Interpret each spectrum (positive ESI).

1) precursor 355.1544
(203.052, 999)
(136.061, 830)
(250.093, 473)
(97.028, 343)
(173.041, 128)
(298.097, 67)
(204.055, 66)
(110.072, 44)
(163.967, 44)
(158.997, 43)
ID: Tentative composition C14H23N6O3S+. This scan alone may not settle the call. tR 0.2 min.
Ranked candidates for C14H23N6O3S [M]+: S-Adenosylmethioninamine, C[S+](CCCN)CC1OC(n2cnc3c(N)ncnc32)C(O)C1O 0.30; not listed 0.70
Peak assignments: 97.028: C5H5O2+; 110.072: C5H8N3+; 136.061: C5H6N5+; 250.093: C10H12N5O3+; 298.097: C11H16N5O3S+ loss of C3H7N

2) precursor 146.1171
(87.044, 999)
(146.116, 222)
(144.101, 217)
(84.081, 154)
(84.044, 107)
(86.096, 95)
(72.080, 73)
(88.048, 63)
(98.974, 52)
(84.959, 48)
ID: [M]+ of C7H16NO2; best candidate, uncertain: Acetylcholine, CC(=O)OCC[N+](C)(C)C. tR 0.3 min.
Ranked candidates for C7H16NO2 [M]+: Acetylcholine, CC(=O)OCC[N+](C)(C)C 0.57; Deoxycarnitine, C[N+](C)(C)CCCC(=O)O 0.09; not listed 0.34
Peak assignments: 72.080: C4H10N+ loss of C3H6O2; 84.044: C4H6NO+ loss of C3H10O; 84.081: C5H10N+ loss of C2H6O2; 86.096: C5H12N+ loss of C2H4O2; 87.044: C4H7O2+ loss of C3H9N; 146.116: C7H16NO2+ (precursor)

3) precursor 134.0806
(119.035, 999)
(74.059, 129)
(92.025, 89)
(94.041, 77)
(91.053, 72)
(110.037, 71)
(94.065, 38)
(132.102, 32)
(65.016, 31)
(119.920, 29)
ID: Precursor loses C2H4O2 to 74.059. Small ions: 74.059 C3H8NO+. tR 0.3 min.

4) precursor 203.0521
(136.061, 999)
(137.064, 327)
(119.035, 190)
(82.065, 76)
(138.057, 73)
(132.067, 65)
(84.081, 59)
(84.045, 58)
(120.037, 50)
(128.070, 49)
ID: Tentative composition C6H12NaO6+. Possibly formed in the source. Some main peaks are unassigned, so the spectrum may be mixed. tR 0.3 min.

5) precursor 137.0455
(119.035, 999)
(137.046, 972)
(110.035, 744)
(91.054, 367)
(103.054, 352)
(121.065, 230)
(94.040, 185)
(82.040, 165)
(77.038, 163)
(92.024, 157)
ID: Likely Hypoxanthine, Oc1ncnc2nc[nH]c12 (C5H4N4O, [M+H]+). tR 0.3 min.
Ranked candidates for C5H4N4O [M+H]+: Hypoxanthine, Oc1ncnc2nc[nH]c12 0.82; Allopurinol, Oc1ncnc2n[nH]cc12 0.05; not listed 0.13
Peak assignments: 82.040: C3H4N3+ loss of C2HNO; 92.024: C4H2N3+ loss of CH3NO; 94.040: C4H4N3+ loss of HNCO; 110.035: C4H4N3O+ loss of HCN; 119.035: C5H3N4+ loss of H2O; 137.046: C5H5N4O+ (precursor)

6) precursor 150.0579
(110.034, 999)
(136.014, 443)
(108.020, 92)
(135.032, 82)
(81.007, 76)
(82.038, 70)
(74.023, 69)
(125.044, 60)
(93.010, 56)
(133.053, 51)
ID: Tentative composition C5H12NO2S+. Some main peaks are unassigned, so the spectrum may be mixed. tR 0.3 min.

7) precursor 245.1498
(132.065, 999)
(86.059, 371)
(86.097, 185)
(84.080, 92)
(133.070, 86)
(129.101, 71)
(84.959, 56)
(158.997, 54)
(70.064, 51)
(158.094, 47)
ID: C11H21N2O4+; most likely C11H20N2O4 as [M+H]+. No structure assigned. Likely class: Carboxylic acids and derivatives. tR 0.5 min.
Ranked candidates for C11H20N2O4 [M+H]+: CC(C)CC(N)C(=O)N1CC(O)CC1C(=O)O 0.07; isoleucyl-hydroxyproline, CCC(C)C(N)C(=O)N1CC(O)CC1C(=O)O 0.07; not listed 0.86
Peak assignments: 70.064: C4H8N+; 84.080: C5H10N+; 86.059: C4H8NO+; 86.097: C5H12N+; 129.101: C6H13N2O+; 132.065: C5H10NO3+

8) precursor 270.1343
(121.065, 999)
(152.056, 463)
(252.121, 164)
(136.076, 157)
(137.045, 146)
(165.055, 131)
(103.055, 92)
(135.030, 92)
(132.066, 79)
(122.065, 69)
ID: C13H20NO5+; most likely C13H19NO5 as [M+H]+. No structure assigned. This scan alone may not settle the call. tR 0.5 min.
Peak assignments: 103.055: C8H7+; 121.065: C8H9O+; 132.066: C5H10NO3+; 135.030: C4H7O5+; 136.076: C8H10NO+; 137.045: C4H9O5+; 152.056: C4H10NO5+; 165.055: C9H9O3+; 252.121: C13H18NO4+ loss of H2O

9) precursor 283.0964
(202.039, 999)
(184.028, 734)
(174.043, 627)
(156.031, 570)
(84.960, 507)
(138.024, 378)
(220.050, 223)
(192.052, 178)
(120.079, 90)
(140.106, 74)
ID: Reads as calcium adduct ion (CaC11H19N2O4+). tR 0.7 min.

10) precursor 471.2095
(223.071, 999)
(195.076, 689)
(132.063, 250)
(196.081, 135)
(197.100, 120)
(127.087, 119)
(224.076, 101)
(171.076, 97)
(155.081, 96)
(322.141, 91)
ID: Tentative composition C18H32N4NaO9+. This ion alone may not settle the call. tR 0.8 min.
Peak assignments: 127.087: C6H11N2O+

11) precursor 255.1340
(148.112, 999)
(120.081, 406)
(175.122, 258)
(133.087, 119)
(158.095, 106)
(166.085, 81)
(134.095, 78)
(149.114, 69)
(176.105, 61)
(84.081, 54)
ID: C12H19N2O4+; most likely C12H18N2O4 as [M+H]+. No structure assigned. tR 1.1 min.
Ranked candidates for C12H18N2O4 [M+H]+: pyrraline, NC(CCCCn1c(C=O)ccc1CO)C(=O)O 0.30; not listed 0.70
Peak assignments: 84.081: C5H10N+; 120.081: C8H10N+; 133.087: C6H13O3+; 134.095: C9H12N+; 148.112: C10H14N+; 158.095: C11H12N+ loss of CH7NO4; 166.085: C9H12NO2+ loss of C3H7NO2; 175.122: C11H15N2+ loss of CH4O4; 176.105: C11H14NO+ loss of CH5NO3

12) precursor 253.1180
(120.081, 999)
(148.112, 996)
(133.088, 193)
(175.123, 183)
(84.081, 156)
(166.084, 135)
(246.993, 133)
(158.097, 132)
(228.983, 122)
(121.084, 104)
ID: Tentative composition C12H17N2O4+. tR 1.1 min.
Peak assignments: 84.081: C5H10N+; 120.081: C8H10N+; 148.112: C10H14N+; 158.097: C11H12N+ loss of CH5NO4; 166.084: C9H12NO2+ loss of C3H5NO2; 175.123: C11H15N2+ loss of CH2O4

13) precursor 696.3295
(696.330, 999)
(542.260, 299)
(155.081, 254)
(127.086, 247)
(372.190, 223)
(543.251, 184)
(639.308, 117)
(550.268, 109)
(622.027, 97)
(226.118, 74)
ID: Precursor loses C6H10O4 to 550.268. Tentative formulas, best first: C40H46N3O8+, score 0.10. tR 1.3 min.

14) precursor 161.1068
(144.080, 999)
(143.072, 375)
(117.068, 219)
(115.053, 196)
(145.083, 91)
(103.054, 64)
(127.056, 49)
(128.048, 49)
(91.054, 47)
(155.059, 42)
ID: Likely Tryptamine, NCCc1c[nH]c2ccccc12 (C10H12N2, [M+H]+). Likely class: Indoles and derivatives. This scan alone may not settle the call. tR 1.6 min.
Ranked candidates for C10H12N2 [M+H]+: Tryptamine, NCCc1c[nH]c2ccccc12 0.73; not listed 0.27
Peak assignments: 91.054: C7H7+ loss of C3H6N2; 103.054: C8H7+ loss of C2H6N2; 115.053: C9H7+ loss of CH6N2; 117.068: C9H9+ loss of CH4N2; 144.080: C10H10N+ loss of NH3

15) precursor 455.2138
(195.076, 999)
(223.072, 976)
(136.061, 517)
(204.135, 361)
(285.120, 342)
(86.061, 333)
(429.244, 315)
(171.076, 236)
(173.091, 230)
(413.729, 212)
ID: Small ions: 86.061 C4H8NO+. tR 1.6 min.

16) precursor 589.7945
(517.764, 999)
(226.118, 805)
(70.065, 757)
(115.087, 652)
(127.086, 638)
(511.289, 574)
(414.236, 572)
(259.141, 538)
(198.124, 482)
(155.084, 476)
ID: Small ions: 115.087 C5H11N2O+, 70.065 C4H8N+. tR 2.4 min.

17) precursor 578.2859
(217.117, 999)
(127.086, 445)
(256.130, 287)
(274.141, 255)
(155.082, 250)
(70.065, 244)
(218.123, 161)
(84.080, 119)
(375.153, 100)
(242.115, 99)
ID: Small ions: 84.080 C5H10N+, 70.065 C4H8N+. tR 2.4 min.

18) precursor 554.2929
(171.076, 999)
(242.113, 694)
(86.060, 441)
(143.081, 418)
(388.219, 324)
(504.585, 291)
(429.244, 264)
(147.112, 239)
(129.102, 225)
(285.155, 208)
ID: Small ions: 86.060 C4H8NO+. tR 2.5 min.

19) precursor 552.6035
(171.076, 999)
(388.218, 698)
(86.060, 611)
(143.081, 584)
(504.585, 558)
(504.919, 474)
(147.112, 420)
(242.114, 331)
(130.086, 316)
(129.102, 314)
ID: Small ions: 86.060 C4H8NO+. tR 2.5 min.

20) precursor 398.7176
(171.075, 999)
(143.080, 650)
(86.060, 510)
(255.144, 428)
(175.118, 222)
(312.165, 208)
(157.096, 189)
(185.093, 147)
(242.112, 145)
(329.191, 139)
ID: Small ions: 86.060 C4H8NO+. tR 2.6 min.

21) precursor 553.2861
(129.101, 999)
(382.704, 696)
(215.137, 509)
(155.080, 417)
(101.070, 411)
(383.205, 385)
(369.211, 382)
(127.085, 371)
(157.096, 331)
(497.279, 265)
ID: Small ions: 101.070 C4H9N2O+. tR 2.6 min.

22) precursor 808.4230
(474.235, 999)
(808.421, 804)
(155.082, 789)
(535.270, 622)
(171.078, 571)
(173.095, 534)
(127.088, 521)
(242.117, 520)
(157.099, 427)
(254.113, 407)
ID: Unassigned. tR 3.1 min.

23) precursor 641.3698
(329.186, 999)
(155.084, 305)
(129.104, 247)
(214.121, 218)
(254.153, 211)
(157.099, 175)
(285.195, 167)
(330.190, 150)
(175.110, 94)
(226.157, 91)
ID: [M+H]+ of C28H48N8O9; a weak lead is CC(C)C(NC(=O)CN)C(=O)NCC(=O)NC(C(=O)N1CCCC1C(=O)NCC(=O)NC(C(=O)NCC(=O)O)C(C)C)C(C)C or something close to it. Likely class: Polypeptides. tR 3.2 min.
Ranked candidates for C28H48N8O9 [M+H]+: CC(C)C(NC(=O)CN)C(=O)NCC(=O)NC(C(=O)N1CCCC1C(=O)NCC(=O)NC(C(=O)NCC(=O)O)C(C)C)C(C)C 0.59; not listed 0.41
Peak assignments: 129.104: C6H13N2O+; 157.099: C7H13N2O2+; 254.153: C17H20NO+

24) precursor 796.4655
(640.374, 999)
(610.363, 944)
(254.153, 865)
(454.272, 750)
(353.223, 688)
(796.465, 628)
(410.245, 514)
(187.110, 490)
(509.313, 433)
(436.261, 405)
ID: Tentative composition C36H62N9O11+. tR 3.2 min.
Peak assignments: 254.153: C17H20NO+

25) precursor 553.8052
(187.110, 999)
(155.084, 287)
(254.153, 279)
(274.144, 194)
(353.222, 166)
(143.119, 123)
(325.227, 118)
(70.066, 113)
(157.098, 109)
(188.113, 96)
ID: Small ions: 70.066 C4H8N+. tR 3.4 min.

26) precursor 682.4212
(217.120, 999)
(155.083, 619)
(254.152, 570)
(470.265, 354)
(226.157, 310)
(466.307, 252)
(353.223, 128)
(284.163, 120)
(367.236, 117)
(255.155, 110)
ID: Tentative composition C32H56N7O9+. tR 3.4 min.

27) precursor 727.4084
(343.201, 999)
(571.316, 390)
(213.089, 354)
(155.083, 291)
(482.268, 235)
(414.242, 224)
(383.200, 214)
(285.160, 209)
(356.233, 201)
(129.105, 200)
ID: No confident match or formula. tR 3.5 min.

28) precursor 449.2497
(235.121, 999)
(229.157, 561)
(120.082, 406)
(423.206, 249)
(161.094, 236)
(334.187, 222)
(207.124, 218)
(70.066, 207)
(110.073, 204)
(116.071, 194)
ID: Reads as magnesium adduct ion (MgC17H37N4O8+). tR 3.7 min.

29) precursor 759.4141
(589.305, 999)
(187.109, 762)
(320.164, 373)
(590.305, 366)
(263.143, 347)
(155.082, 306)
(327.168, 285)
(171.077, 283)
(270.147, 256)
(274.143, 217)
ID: Tentative composition C36H55N8O10+. This scan alone may not settle the call. tR 3.8 min.
Peak assignments: 171.077: C7H11N2O3+; 187.109: C8H15N2O3+

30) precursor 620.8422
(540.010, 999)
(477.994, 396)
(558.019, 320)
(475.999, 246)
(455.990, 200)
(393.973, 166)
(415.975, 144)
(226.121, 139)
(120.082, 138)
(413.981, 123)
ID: Likely inorganic or metal-containing ion. tR 3.9 min.

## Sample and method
Sample origin: Acinonyx jubatus
MS platform: maXis
Run details: material: feces; health: unhealthy; method: C18 positive ESI maXis; time: Day 4
Project: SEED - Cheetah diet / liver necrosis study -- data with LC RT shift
